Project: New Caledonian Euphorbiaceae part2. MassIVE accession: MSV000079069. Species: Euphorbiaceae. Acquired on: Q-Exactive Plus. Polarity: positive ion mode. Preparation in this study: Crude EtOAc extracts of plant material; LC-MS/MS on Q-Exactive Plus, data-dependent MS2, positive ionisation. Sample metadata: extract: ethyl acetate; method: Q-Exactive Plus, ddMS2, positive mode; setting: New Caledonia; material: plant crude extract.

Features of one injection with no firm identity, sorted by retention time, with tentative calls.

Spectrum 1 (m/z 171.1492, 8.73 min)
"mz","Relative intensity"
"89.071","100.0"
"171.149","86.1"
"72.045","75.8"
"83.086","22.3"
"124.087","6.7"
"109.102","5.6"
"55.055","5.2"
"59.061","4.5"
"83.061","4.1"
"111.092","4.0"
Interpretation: Low-mass fragments fit 109.102 C8H13+, 89.071 C3H9N2O+, 83.086 C6H11+, 72.045 C3H6NO+.

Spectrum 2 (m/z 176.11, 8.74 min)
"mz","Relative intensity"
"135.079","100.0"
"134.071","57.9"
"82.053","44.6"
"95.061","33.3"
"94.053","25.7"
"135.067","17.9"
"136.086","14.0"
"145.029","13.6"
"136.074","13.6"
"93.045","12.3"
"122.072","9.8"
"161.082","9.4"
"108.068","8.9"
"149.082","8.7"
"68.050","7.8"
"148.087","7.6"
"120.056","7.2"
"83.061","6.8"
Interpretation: Unassigned.

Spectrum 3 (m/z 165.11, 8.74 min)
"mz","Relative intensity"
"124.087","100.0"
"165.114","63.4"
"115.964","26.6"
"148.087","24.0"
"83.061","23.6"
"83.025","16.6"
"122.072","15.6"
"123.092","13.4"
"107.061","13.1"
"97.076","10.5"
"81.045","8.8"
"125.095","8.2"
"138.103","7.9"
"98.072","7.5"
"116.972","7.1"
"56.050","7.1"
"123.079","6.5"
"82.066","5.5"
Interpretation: Low-mass fragments fit 98.072 C4H8N3+, 97.076 C5H9N2+, 83.061 C4H7N2+, 82.066 C5H8N+.

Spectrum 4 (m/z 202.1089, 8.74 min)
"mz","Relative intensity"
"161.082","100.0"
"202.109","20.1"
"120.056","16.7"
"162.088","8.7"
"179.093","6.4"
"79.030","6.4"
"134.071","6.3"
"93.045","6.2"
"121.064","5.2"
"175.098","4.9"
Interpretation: Low-mass fragments fit 161.082 C8H9N4+, 134.071 C7H8N3+, 120.056 C6H6N3+, 93.045 C5H5N2+.

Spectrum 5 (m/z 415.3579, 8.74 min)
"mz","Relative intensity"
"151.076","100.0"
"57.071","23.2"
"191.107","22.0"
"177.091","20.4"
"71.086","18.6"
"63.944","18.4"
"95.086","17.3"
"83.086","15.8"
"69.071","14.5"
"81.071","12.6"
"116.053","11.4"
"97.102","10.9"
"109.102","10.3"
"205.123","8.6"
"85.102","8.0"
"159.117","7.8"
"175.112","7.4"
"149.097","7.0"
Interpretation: Low-mass fragments fit 159.117 C12H15+, 151.076 C9H11O2+, 149.097 C10H13O+, 97.102 C7H13+, 95.086 C7H11+, 85.102 C6H13+.

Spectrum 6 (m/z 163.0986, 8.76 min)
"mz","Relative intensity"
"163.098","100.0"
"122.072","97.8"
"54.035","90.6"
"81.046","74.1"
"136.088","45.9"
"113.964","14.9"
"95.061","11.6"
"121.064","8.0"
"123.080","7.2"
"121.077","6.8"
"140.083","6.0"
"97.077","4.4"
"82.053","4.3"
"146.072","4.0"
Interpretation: Low-mass fragments fit 136.088 C7H10N3+, 121.077 C7H9N2+.

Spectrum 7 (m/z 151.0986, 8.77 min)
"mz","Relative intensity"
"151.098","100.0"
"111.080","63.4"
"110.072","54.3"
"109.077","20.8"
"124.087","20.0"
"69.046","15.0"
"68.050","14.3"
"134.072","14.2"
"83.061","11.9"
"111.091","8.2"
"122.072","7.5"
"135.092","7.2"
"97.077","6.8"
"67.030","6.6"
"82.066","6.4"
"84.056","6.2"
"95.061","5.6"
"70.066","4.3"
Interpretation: Low-mass fragments fit 134.072 C7H8N3+, 124.087 C6H10N3+, 122.072 C6H8N3+, 110.072 C5H8N3+. Commonly read as 110.072 (histidine immonium), though other structures fit.

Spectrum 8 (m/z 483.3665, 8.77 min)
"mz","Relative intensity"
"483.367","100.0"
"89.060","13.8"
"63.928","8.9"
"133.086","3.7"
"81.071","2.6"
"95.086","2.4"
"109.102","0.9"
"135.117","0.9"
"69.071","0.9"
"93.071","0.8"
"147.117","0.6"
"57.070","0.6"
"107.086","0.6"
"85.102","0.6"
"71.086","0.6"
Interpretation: Low-mass fragments fit 135.117 C10H15+, 133.086 C6H13O3+, 109.102 C8H13+, 95.086 C7H11+. Commonly read as 133.086 (polyethylene glycol unit), though other structures fit.

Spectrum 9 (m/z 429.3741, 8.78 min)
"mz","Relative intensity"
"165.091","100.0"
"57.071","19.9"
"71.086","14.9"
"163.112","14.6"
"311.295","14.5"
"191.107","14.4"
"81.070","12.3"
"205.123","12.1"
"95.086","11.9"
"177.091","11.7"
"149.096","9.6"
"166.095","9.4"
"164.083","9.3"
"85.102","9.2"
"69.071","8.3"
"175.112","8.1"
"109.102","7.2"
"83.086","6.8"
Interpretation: Low-mass fragments fit 165.091 C10H13O2+, 163.112 C11H15O+, 149.096 C10H13O+, 95.086 C7H11+, 85.102 C6H13+, 81.070 C6H9+.

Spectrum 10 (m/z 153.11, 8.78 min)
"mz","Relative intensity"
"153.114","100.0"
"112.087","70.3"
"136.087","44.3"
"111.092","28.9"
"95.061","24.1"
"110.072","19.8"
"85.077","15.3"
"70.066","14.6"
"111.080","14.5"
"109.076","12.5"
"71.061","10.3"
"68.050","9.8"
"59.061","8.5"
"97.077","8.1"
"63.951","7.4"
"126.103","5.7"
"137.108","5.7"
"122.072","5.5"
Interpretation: Low-mass fragments fit 85.077 C4H9N2+.

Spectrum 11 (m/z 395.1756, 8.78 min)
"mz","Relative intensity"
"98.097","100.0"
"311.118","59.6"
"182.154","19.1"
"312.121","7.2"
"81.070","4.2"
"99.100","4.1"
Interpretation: Low-mass fragments fit 98.097 C6H12N+.

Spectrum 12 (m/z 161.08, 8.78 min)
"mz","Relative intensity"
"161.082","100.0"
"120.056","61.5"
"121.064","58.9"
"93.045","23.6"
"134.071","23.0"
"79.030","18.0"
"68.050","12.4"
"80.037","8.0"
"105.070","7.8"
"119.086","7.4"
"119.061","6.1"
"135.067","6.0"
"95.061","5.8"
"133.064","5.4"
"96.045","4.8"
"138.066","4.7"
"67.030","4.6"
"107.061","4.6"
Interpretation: Low-mass fragments fit 107.061 C6H7N2+, 96.045 C5H6NO+, 95.061 C5H7N2+, 93.045 C5H5N2+, 79.030 C4H3N2+.

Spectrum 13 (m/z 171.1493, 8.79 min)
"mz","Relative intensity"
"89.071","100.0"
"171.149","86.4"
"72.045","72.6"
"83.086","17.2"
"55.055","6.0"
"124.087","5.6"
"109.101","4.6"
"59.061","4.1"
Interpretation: Low-mass fragments fit 89.071 C3H9N2O+, 83.086 C6H11+, 72.045 C3H6NO+.

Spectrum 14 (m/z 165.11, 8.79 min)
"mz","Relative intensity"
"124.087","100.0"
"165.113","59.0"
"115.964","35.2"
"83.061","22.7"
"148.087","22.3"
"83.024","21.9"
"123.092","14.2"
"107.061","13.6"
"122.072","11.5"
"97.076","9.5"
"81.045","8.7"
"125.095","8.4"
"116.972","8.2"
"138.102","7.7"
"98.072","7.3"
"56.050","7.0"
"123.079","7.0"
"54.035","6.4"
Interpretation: Low-mass fragments fit 98.072 C4H8N3+, 97.076 C5H9N2+, 83.061 C4H7N2+.

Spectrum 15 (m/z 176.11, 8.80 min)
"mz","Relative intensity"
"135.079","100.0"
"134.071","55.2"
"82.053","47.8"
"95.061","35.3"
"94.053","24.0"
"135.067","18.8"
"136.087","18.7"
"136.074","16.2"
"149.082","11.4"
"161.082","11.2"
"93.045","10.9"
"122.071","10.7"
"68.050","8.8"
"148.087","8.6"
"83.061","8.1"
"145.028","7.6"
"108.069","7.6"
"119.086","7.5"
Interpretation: Unknown.

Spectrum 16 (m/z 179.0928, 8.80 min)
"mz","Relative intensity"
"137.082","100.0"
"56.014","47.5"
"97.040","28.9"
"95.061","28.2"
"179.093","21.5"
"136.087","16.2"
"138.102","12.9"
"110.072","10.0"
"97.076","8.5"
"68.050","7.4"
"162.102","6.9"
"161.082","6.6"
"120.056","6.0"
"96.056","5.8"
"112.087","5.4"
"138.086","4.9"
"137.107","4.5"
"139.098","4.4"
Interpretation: Low-mass fragments fit 161.082 C8H9N4+, 137.082 C6H9N4+, 136.087 C7H10N3+, 120.056 C6H6N3+, 112.087 C5H10N3+, 110.072 C5H8N3+, 97.076 C5H9N2+, 97.040 C4H5N2O+, 96.056 C4H6N3+, 95.061 C5H7N2+, 68.050 C4H6N+.

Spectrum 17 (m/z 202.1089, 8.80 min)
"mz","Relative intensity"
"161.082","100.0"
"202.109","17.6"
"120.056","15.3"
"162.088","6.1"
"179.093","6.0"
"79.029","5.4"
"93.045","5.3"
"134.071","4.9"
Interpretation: Low-mass fragments fit 161.082 C8H9N4+, 120.056 C6H6N3+, 93.045 C5H5N2+, 79.029 C4H3N2+.

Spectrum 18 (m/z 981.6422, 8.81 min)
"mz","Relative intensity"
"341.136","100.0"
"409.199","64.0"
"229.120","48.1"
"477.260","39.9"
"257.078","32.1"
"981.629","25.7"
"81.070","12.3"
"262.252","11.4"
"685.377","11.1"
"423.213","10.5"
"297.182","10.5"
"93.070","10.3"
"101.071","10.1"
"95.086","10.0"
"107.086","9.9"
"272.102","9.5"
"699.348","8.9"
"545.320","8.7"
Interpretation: Low-mass fragments fit 107.086 C8H11+, 101.071 C4H9N2O+, 95.086 C7H11+, 93.070 C7H9+, 81.070 C6H9+.

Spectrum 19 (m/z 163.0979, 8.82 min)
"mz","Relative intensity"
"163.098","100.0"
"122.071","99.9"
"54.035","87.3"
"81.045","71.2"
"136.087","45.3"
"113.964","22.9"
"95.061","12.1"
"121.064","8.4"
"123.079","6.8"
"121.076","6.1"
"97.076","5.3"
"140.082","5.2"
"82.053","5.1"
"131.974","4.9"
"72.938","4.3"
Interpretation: Low-mass fragments fit 136.087 C7H10N3+, 122.071 C6H8N3+, 121.076 C7H9N2+, 95.061 C5H7N2+, 81.045 C4H5N2+.

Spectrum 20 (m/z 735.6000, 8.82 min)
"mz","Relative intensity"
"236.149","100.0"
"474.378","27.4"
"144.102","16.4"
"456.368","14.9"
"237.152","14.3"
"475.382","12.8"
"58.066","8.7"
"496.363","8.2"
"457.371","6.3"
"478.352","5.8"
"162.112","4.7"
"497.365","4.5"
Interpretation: Low-mass fragments fit 144.102 C7H14NO2+.

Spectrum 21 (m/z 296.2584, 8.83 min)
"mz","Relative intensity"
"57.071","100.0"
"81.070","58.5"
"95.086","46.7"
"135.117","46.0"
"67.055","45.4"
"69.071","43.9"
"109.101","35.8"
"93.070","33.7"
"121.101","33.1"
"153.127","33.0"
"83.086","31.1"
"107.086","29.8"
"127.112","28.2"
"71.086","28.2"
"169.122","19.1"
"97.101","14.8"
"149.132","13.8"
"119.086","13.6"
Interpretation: Low-mass fragments fit 169.122 C10H17O2+, 153.127 C10H17O+, 149.132 C11H17+, 135.117 C10H15+, 127.112 C8H15O+, 109.101 C8H13+, 107.086 C8H11+, 97.101 C7H13+, 95.086 C7H11+, 93.070 C7H9+, 83.086 C6H11+, 81.070 C6H9+, 71.086 C5H11+.

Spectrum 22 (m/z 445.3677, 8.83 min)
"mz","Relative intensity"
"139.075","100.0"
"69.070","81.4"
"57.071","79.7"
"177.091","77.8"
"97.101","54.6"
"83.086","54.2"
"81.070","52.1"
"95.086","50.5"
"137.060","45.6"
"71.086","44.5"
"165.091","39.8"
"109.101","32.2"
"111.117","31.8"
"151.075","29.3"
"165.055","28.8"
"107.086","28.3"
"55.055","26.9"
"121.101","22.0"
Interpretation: Low-mass fragments fit 111.117 C8H15+, 109.101 C8H13+, 107.086 C8H11+, 97.101 C7H13+, 95.086 C7H11+, 83.086 C6H11+, 81.070 C6H9+, 71.086 C5H11+, 69.070 C5H9+.

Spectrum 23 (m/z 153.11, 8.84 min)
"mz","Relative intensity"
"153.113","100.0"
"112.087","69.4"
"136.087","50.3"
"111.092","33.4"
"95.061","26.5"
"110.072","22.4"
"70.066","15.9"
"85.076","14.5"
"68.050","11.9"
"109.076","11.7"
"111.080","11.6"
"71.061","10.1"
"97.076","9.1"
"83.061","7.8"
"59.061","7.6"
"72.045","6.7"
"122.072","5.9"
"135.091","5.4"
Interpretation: Low-mass fragments fit 85.076 C4H9N2+, 71.061 C3H7N2+, 70.066 C4H8N+. Commonly read as 70.066 (proline immonium), though other structures fit.

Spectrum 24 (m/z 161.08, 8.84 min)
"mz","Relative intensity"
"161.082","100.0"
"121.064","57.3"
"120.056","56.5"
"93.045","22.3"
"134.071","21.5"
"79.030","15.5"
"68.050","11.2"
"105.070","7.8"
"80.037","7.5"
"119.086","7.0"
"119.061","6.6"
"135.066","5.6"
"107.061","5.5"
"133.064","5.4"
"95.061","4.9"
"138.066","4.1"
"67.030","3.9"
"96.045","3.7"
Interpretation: Low-mass fragments fit 107.061 C6H7N2+, 96.045 C5H6NO+, 95.061 C5H7N2+, 93.045 C5H5N2+, 79.030 C4H3N2+, 67.030 C3H3N2+.

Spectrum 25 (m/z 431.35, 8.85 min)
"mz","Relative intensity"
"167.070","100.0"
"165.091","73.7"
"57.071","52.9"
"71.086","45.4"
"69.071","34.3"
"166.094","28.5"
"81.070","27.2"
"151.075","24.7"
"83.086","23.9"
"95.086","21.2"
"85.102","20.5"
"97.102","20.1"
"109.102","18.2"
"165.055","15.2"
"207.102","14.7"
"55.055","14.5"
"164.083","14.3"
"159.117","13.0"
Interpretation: Low-mass fragments fit 159.117 C12H15+, 109.102 C8H13+, 97.102 C7H13+, 95.086 C7H11+, 85.102 C6H13+, 83.086 C6H11+, 81.070 C6H9+.
